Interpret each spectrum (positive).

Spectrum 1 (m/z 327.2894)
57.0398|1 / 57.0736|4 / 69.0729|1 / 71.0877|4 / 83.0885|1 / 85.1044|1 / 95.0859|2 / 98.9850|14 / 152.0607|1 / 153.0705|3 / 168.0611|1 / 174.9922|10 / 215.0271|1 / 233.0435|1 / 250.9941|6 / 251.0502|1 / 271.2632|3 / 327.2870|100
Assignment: Fragments with one fitting formula: 95.0859 C7H11+. Observed at 3.2 min.

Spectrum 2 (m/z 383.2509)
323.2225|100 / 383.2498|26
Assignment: Ranked ion formulas (unconfirmed): C20H35N2O5+ 0.09. Observed at 3.2 min.

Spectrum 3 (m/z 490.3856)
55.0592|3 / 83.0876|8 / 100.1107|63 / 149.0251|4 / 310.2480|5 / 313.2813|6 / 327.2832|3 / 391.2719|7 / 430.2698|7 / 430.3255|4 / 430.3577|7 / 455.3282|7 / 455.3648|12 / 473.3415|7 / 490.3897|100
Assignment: Ion formula probably C30H52NO4+. This scan alone may not settle the call. Observed at 3.2 min.

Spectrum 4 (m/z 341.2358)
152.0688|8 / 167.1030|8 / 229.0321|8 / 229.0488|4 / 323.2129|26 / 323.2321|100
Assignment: Probably not a sample metabolite as such: calcium adduct ion, CaC18H37O3+. Observed at 3.2 min.

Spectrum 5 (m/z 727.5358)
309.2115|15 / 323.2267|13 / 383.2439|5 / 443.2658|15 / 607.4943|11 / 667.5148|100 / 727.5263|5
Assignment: Mass differences fit C2H4O2 to 667.5148. Ranked ion formulas (unconfirmed): C38H81O8P2+ 0.20. Observed at 3.3 min.

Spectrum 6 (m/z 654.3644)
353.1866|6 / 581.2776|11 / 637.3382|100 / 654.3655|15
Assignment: Mass differences fit NH3 to 637.3382. Ranked ion formulas (unconfirmed): C28H57NNaO14+ 0.33. Observed at 3.4 min.

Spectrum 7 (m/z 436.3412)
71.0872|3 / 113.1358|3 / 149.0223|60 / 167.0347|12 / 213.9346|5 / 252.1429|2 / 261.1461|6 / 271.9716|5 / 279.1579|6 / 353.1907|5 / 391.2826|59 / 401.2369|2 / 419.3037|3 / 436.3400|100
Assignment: Ion formula probably C26H46NO4+. This scan alone may not settle the call. Observed at 3.5 min.
Annotated peaks: 149.0223 = C8H5O3+; 279.1579 = C16H23O4+ (C10H23N lost); 391.2826 = C24H39O4+ (C2H7N lost); 436.3400 = precursor
Structure candidates for C26H42O4 [M+NH4]+, most likely first: 2-octadecoxycarbonylbenzoic acid, CCCCCCCCCCCCCCCCCCOC(=O)c1ccccc1C(=O)O: 0.12; Dinonyl phthalate, CCCCCCCCCOC(=O)c1ccccc1C(=O)OCCCCCCCCC: 0.12; Octyl decyl phthalate, CCCCCCCCCCOC(=O)c1ccccc1C(=O)OCCCCCCCC: 0.06; 1-O-heptyl 2-O-undecyl benzene-1,2-dicarboxylate, CCCCCCCCCCCOC(=O)c1ccccc1C(=O)OCCCCCCC: 0.03; none of these: 0.67

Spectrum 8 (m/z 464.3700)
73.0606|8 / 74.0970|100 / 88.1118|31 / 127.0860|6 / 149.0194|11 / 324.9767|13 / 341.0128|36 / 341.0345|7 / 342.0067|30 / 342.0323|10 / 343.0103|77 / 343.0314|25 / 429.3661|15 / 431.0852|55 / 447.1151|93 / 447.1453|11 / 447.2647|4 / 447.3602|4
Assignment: Fragments with one fitting formula: 88.1118 C5H14N+, 74.0970 C4H12N+. Observed at 3.6 min.

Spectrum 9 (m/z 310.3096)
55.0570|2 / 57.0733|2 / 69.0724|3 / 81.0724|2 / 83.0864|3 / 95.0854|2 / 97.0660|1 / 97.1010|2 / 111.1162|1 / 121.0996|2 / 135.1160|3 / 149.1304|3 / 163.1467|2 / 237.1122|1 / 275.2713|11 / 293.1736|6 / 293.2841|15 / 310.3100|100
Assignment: The ion is C20H40NO+. Observed at 3.6 min.

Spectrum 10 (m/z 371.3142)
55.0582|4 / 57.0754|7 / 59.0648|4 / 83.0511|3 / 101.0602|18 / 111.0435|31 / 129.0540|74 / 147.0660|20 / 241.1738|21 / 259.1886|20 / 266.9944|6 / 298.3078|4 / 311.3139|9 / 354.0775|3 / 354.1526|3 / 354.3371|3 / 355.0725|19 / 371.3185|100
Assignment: Ranked ion formulas (unconfirmed): C22H43O4+ 0.53. Top candidate: [M+H]+ of C22H42O4. If C22H43O4+: assigned ions: 259.1886 C14H27O4+, 129.0540 C6H9O3+, 111.0435 C6H7O2+, 101.0602 C5H9O2+. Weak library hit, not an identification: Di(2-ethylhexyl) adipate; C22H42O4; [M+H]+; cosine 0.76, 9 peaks. Observed at 3.6 min.

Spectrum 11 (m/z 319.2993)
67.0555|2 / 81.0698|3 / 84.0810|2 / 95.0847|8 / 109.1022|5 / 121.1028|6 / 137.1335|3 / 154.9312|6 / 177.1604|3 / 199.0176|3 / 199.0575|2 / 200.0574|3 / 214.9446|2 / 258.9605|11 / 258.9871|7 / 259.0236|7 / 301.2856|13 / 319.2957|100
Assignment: Fragments with one fitting formula: 95.0847 C7H11+, 84.0810 C5H10N+, 81.0698 C6H9+. Possible markers: 84.0810 (lysine or pipecolate immonium). Observed at 3.9 min.

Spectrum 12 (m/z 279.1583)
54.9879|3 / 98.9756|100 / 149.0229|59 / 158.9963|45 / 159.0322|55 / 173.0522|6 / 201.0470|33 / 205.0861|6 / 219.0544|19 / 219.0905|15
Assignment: Probably not a sample metabolite as such: calcium adduct ion, CaC10H27N2O4+. Observed at 4.0 min.

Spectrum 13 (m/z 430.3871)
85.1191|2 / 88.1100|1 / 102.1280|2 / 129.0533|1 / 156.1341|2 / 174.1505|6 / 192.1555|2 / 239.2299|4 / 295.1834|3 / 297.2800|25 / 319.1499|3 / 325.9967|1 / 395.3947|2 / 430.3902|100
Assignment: Ion formula probably C25H52NO4+. Observed at 4.0 min.
Annotated peaks: 102.1280 = C6H16N+; 297.2800 = C19H37O2+ (C6H15NO2 lost); 430.3902 = precursor

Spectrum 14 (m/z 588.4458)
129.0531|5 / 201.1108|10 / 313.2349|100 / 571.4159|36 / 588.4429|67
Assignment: The ion is C32H62NO8+. This scan alone may not settle the call. Observed at 4.2 min.

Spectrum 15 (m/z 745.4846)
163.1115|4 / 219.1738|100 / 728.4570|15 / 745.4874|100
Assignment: [M+NH4]+ of C44H61N3O6; best candidate, uncertain: CC(C)(C)c1cc(Cn2c(=O)n(Cc3cc(C(C)(C)C)c(O)c(C(C)(C)C)c3)c(=O)n(Cc3cc(C(C)(C)C)c(O)c(C(C)(C)C)c3)c2=O)ccc1O. Likely class: Benzene and substituted derivatives. Observed at 4.3 min.
Annotated peaks: 163.1115 = C11H15O+; 219.1738 = C15H23O+; 745.4874 = precursor
Structure candidates for C44H61N3O6 [M+NH4]+, most likely first: CC(C)(C)c1cc(Cn2c(=O)n(Cc3cc(C(C)(C)C)c(O)c(C(C)(C)C)c3)c(=O)n(Cc3cc(C(C)(C)C)c(O)c(C(C)(C)C)c3)c2=O)ccc1O: 0.67; none of these: 0.33

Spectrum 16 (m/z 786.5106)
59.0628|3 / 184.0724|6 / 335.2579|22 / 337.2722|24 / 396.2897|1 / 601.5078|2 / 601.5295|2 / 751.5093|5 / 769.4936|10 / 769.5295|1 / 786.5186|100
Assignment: Ion formula probably C46H68N5O6+. This ion alone may not settle the call. Observed at 4.4 min.
Annotated peaks: 335.2579 = C21H35O3+; 337.2722 = C21H37O3+; 396.2897 = C26H38NO2+; 601.5078 = C41H65N2O+ (C5H3N3O5 lost); 786.5186 = precursor

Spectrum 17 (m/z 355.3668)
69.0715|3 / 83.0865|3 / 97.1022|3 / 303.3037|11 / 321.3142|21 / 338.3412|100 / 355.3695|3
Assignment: Ion formula probably C22H47N2O+. Observed at 4.5 min.
Annotated peaks: 338.3412 = C22H44NO+ (NH3 lost); 355.3695 = precursor

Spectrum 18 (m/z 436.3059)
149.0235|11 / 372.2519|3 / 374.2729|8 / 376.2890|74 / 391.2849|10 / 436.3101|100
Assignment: Mass differences fit CH3NO to 391.2849. Ranked ion formulas (unconfirmed): C22H46NO5S+ 0.13. Observed at 4.5 min.

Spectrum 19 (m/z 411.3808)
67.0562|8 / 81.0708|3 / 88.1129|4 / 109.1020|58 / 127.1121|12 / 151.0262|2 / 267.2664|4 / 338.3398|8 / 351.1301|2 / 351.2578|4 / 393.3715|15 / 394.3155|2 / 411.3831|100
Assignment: Ion formula probably C26H51O3+. This scan alone may not settle the call. Observed at 4.6 min.
Annotated peaks: 81.0708 = C6H9+; 109.1020 = C8H13+; 127.1121 = C8H15O+; 267.2664 = C18H35O+ (C8H16O2 lost); 393.3715 = C26H49O2+ (H2O lost); 411.3831 = precursor

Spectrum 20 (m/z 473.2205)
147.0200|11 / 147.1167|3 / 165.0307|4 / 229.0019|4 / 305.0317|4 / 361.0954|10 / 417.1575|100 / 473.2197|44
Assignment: Mass differences fit C4H8 to 417.1575. Ranked ion formulas (unconfirmed): C23H39O6P2+ 0.24. Observed at 4.7 min.

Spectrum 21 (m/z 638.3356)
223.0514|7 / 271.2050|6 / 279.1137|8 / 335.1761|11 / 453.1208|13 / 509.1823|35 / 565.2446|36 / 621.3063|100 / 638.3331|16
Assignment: Ion formula probably C33H54NO7P2+. Observed at 4.7 min.
Annotated peaks: 223.0514 = C11H12O3P+; 271.2050 = C19H27O+; 279.1137 = C15H20O3P+; 453.1208 = C21H27O7P2+ (C12H27N lost); 509.1823 = C25H35O7P2+ (C8H19N lost); 565.2446 = C29H43O7P2+ (C4H11N lost); 621.3063 = C33H51O7P2+ (NH3 lost); 638.3331 = precursor
Structure candidates for C33H50O7P2 [M+NH4]+, most likely first: CC(C)(C)c1ccc(OP2OCC3(CO2)COP(=O)(Oc2ccc(C(C)(C)C)cc2C(C)(C)C)OC3)c(C(C)(C)C)c1: 0.39; none of these: 0.61

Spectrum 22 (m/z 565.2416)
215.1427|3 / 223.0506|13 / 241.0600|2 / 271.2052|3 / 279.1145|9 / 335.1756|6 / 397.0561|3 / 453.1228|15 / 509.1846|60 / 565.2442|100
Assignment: Ion formula probably C29H43O7P2+. Observed at 4.8 min.
Annotated peaks: 215.1427 = C15H19O+; 223.0506 = C11H12O3P+; 271.2052 = C19H27O+; 279.1145 = C15H20O3P+; 453.1228 = C21H27O7P2+ (C8H16 lost); 509.1846 = C25H35O7P2+ (C4H8 lost); 565.2442 = precursor

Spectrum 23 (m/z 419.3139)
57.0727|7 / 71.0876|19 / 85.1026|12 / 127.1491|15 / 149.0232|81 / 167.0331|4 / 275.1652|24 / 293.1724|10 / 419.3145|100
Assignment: Ion formula probably C26H43O4+. This ion alone may not settle the call. Observed at 4.9 min.
Annotated peaks: 149.0232 = C8H5O3+; 167.0331 = C8H7O4+; 275.1652 = C17H23O3+ (C9H20O lost); 419.3145 = precursor

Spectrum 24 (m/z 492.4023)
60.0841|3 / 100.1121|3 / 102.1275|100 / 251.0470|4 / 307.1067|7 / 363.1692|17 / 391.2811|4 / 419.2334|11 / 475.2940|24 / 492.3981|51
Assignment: Fragments with one fitting formula: 102.1275 C6H16N+. Ranked ion formulas (unconfirmed): C30H54NO4+ 0.12. Observed at 4.9 min.

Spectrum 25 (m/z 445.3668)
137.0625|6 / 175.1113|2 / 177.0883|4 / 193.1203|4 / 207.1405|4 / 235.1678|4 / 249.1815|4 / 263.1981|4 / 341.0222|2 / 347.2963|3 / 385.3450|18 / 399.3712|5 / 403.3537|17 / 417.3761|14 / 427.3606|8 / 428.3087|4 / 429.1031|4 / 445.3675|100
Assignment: The ion is C29H49O3+. This scan alone may not settle the call. Observed at 5.0 min.

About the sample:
Organism or sample type: Homo sapiens
Material: plasma
Dataset: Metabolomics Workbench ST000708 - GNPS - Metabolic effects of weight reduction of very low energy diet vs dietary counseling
